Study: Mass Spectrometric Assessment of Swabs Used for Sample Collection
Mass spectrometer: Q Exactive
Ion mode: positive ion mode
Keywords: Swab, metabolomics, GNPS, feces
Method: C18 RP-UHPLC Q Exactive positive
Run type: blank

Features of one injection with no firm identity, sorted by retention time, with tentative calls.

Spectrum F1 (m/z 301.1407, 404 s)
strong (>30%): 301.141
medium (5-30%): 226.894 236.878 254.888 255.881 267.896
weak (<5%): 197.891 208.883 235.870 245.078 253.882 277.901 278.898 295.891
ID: Losses from the precursor: C4H8 to 245.078. Ion formula C16H22NaO4+; adduct and structure open. This ion alone may not settle the call.

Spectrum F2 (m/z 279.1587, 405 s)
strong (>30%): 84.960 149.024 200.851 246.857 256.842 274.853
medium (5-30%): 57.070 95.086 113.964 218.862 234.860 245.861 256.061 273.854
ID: Fragments: 149.024 C8H5O3+, 95.086 C7H11+, 57.070 C4H9+. Likely formula C16H22O4 ([M+H]+, ion C16H23O4+). Some main peaks are unassigned, so the spectrum may be mixed.

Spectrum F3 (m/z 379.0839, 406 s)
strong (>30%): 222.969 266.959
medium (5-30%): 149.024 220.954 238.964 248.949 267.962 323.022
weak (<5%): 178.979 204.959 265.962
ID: Losses from the precursor: C4H8 to 323.022. Candidate ion formulas, none certain: C12H20NaO12+ 0.59. If right, neutral C12H20O12, [M+Na]+. If C12H20NaO12+: assigned ions: 266.959 C4H4NaO12+, 248.949 C4H2NaO11+, 222.969 C3H4NaO10+. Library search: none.
